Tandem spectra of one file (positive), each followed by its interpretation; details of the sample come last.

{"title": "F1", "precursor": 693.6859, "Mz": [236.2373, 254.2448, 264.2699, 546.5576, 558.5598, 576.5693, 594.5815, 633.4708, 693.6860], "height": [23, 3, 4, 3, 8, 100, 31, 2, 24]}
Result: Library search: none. Ranked ion formulas (unconfirmed): C44H89N2O3+ (72% of fragment height). Top candidate: [M+H]+ of C44H88N2O3. If C44H89N2O3+: assigned ions: 594.5815 C38H76NO3+, 576.5693 C38H74NO2+, 236.2373 C16H30N+. Observed at 478 s.

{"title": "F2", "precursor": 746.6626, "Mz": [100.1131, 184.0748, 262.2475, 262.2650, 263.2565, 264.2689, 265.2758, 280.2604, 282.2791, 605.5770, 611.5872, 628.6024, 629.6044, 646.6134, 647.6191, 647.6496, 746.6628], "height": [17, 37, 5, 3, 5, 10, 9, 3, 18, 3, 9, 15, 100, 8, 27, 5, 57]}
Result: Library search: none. Ranked ion formulas (unconfirmed): C47H88NO5+ (82% of fragment height). Low-mass fragments fit 100.1131 C6H14N+. Observed at 488 s.

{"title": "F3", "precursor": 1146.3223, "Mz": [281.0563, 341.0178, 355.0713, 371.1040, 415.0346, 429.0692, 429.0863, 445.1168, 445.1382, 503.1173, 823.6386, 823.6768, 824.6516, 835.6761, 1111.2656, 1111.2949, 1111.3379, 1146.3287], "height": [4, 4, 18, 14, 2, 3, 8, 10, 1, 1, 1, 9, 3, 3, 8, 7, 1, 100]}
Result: Likely siloxane background ion. This scan alone may not settle the call. Estimated probability 0.93. Observed at 481 s.

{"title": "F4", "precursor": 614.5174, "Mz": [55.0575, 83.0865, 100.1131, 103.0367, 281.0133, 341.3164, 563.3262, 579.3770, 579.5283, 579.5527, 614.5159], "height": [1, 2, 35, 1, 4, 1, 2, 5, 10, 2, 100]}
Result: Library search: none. No formula scored well. Low-mass fragments fit 100.1131 C6H14N+, 83.0865 C6H11+. Observed at 487 s.

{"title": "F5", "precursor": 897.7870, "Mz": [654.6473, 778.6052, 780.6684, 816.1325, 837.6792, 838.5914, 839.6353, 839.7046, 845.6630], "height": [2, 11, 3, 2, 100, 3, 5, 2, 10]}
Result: Ion formula probably C53H105N2O8+. This scan alone may not settle the call. Much of the strong signal is not assigned to this ion. Observed at 489 s.

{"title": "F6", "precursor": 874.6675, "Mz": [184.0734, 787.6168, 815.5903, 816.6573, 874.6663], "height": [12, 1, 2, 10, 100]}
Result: Ion formula probably C52H93NO7P+. Estimated probability 0.59. Observed at 473 s.
Peaks:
  184.0734 C5H15NO4P+
  874.6663 precursor

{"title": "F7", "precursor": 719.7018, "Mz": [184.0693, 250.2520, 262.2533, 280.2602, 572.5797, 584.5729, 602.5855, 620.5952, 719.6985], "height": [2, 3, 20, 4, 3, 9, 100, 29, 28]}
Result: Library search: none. Ranked ion formulas (unconfirmed): C46H91N2O3+ (66% of fragment height). Top candidate: [M+H]+ of C46H90N2O3. If C46H91N2O3+: main product ions: 620.5952 C40H78NO3+, 602.5855 C40H76NO2+, 262.2533 C18H32N+. Observed at 486 s.

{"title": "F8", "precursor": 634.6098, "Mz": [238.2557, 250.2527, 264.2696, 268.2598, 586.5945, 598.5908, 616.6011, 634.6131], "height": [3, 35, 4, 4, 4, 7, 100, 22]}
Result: Likely formula C41H79NO3 ([M+H]+, ion C41H80NO3+). Class: Sphingolipids. Estimated probability 0.99. Observed at 492 s.
Peaks:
  250.2527 C17H32N+
  264.2696 C18H34N+
  586.5945 C40H76NO+ (CH4O2 lost)
  598.5908 C41H76NO+ (2 H2O lost)
  616.6011 C41H78NO2+ (H2O lost)
  634.6131 precursor

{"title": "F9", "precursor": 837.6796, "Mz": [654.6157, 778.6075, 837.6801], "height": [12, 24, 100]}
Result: Probably SM 42:1;O2, C47H95N2O6P, as [M+Na]+. Estimated probability 0.86. Observed at 493 s.
Peaks:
  778.6075 C44H86NNaO6P+ (C3H9N lost)
  837.6801 precursor

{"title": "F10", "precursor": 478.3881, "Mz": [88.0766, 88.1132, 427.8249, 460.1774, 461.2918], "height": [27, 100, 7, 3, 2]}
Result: Ion formula probably C29H52NO4+. Class: Steroids and steroid derivatives. This scan alone may not settle the call. Estimated probability 0.88. Observed at 500 s.
Peaks:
  88.0766 C4H10NO+
  88.1132 C5H14N+

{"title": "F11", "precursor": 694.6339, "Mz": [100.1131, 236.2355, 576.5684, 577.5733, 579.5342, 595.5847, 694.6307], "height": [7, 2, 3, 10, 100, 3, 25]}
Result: Ion formula probably C43H84NO5+. Estimated probability 0.70. Observed at 478 s.
Peaks:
  100.1131 C6H14N+
  577.5733 C42H73+
  579.5342 C37H71O4+
  694.6307 precursor

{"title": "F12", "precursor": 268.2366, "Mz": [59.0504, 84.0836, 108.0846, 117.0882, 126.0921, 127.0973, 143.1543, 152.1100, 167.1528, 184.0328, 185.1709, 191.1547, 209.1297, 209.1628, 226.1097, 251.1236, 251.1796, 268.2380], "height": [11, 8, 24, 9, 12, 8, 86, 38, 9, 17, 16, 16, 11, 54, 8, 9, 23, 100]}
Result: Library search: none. No formula scored well. Losses from the precursor: C3H9N to 209.1628. Low-mass fragments fit 143.1543 C8H19N2+. Observed at 477 s.

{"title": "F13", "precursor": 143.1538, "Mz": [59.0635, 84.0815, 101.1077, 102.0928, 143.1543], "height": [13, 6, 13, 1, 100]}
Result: Likely formula C8H18N2 ([M+H]+, ion C8H19N2+). Class: Organonitrogen compounds. Estimated probability 0.87. Observed at 505 s.
Ranked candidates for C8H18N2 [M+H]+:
  N,N'-di(propan-2-yl)ethene-1,2-diamine, CC(C)NC=CNC(C)C (6%)
  N,N'-di(propan-2-yl)ethanimidamide, CC(=NC(C)C)NC(C)C (6%)
  not listed (88%)
Peaks:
  84.0815 C5H10N+ (C3H9N lost)
  101.1077 C5H13N2+ (C3H6 lost)
  143.1543 precursor

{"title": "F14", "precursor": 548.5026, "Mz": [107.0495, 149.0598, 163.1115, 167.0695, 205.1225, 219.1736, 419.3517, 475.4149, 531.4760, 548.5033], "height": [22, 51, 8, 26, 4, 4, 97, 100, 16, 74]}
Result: [M+NH4]+ of C35H62O3; probably Irganox 1076, CCCCCCCCCCCCCCCCCCOC(=O)CCc1cc(C(C)(C)C)c(O)c(C(C)(C)C)c1 or a near isomer. Class: Fatty Acyls. Estimated probability 0.87. Observed at 487 s.
Ranked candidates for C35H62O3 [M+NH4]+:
  Irganox 1076, CCCCCCCCCCCCCCCCCCOC(=O)CCc1cc(C(C)(C)C)c(O)c(C(C)(C)C)c1 (39%)
  octadecyl 3-(2,3-ditert-butyl-4-hydroxyphenyl)propanoate, CCCCCCCCCCCCCCCCCCOC(=O)CCc1ccc(O)c(C(C)(C)C)c1C(C)(C)C (3%)
  not listed (58%)
Peaks:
  107.0495 C7H7O+
  149.0598 C9H9O2+
  163.1115 C11H15O+
  167.0695 C9H11O3+
  205.1225 C13H17O2+
  419.3517 C27H47O3+
  475.4149 C31H55O3+ (C4H11N lost)
  531.4760 C35H63O3+ (NH3 lost)
  548.5033 precursor

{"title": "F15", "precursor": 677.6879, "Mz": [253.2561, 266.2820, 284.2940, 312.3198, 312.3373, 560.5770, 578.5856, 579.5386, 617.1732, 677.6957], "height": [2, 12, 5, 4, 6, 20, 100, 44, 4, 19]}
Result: Likely inorganic or metal-containing ion. Estimated probability 0.80. Observed at 485 s.

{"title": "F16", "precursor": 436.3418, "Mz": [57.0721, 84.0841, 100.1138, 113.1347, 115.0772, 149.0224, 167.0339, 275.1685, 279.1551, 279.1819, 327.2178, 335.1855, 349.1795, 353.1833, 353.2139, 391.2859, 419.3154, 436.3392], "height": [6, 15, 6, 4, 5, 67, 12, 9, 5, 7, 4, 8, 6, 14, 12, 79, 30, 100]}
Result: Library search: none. No formula scored well. Losses from the precursor: NH3 to 419.3154, C2H7N to 391.2859. Observed at 497 s.

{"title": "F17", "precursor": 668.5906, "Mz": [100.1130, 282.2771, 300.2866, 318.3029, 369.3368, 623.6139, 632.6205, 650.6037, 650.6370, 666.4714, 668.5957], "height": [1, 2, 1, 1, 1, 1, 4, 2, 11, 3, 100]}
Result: Ion formula probably C42H79NNaO3+. Another ion of the same compound would help confirm this. Observed at 488 s.

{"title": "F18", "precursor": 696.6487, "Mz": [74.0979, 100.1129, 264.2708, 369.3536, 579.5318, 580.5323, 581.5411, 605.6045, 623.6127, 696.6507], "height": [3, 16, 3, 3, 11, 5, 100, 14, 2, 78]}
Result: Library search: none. Ranked ion formulas (unconfirmed): C43H86NO5+ (46% of fragment height). Low-mass fragments fit 100.1129 C6H14N+. Observed at 503 s.

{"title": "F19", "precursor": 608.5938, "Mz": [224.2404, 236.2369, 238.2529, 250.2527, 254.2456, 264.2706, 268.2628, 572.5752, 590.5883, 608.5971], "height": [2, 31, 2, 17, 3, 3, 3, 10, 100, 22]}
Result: A weak lead: Cer 39:1;O2, C39H77NO3, [M+H]+. Estimated probability 0.62. Observed at 492 s.
Peaks:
  236.2369 C16H30N+
  250.2527 C17H32N+
  572.5752 C39H74NO+ (2 H2O lost)
  590.5883 C39H76NO2+ (H2O lost)
  608.5971 precursor

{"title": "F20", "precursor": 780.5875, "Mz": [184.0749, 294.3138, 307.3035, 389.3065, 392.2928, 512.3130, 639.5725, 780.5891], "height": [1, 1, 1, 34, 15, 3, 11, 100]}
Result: A weak lead: PE O-40:5, C45H82NO7P, [M+H]+. Estimated probability 0.52. Observed at 459 s.
Peaks:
  389.3065 C25H41O3+
  392.2928 C20H43NO4P+
  512.3130 C27H47NO6P+
  639.5725 C43H75O3+
  780.5891 precursor

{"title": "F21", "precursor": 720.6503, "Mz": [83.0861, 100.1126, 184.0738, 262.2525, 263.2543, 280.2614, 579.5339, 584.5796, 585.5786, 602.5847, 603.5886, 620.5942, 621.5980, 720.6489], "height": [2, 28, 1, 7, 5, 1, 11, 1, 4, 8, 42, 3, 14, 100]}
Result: Ion formula probably C45H86NO5+. Estimated probability 0.78. Observed at 483 s.
Ranked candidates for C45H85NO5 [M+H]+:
  CCCCCCCCC=CCCCCCCCC(=O)OCC(COCCN(CC)CC)OC(=O)CCCCCCCC=CCCCCCCCC (25%)
  not listed (75%)
Peaks:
  83.0861 C6H11+
  100.1126 C6H14N+
  262.2525 C18H32N+
  579.5339 C37H71O4+
  602.5847 C40H76NO2+
  603.5886 C44H75+
  621.5980 C44H77O+ (CH9NO4 lost)
  720.6489 precursor

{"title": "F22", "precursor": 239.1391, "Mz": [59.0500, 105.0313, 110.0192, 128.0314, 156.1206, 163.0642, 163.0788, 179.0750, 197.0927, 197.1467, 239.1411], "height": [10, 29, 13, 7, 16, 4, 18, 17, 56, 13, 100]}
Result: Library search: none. No formula scored well. Losses from the precursor: C3H6 to 197.0927. Low-mass fragments fit 59.0500 C3H7O+. Observed at 490 s.

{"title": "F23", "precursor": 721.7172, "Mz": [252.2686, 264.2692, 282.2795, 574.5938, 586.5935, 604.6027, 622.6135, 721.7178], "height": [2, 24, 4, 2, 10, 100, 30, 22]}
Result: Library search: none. Ranked ion formulas (unconfirmed): C46H93N2O3+ (89% of fragment height). Observed at 503 s.

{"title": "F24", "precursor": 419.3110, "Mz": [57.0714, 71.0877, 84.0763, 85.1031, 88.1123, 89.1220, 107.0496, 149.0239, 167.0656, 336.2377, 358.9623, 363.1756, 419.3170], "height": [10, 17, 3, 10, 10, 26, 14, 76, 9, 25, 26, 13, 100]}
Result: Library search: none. No formula scored well. Low-mass fragments fit 107.0496 C7H7O+, 88.1123 C5H14N+. Observed at 487 s.

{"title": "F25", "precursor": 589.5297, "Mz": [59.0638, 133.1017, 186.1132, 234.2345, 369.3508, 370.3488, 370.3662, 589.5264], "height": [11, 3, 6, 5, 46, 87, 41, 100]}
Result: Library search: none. Ranked ion formulas (unconfirmed): C37H69N2O3+ (90% of fragment height). Top candidate: [M+H]+ of C37H68N2O3. If C37H69N2O3+: peaks explained: 370.3662 C23H48NO2+, 370.3488 C26H44N+, 369.3508 C27H45+, 186.1132 C9H16NO3+, 133.1017 C10H13+. Observed at 490 s.

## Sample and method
Species: Homo sapiens
Material: plasma
Treatment: peak exercise
Clinical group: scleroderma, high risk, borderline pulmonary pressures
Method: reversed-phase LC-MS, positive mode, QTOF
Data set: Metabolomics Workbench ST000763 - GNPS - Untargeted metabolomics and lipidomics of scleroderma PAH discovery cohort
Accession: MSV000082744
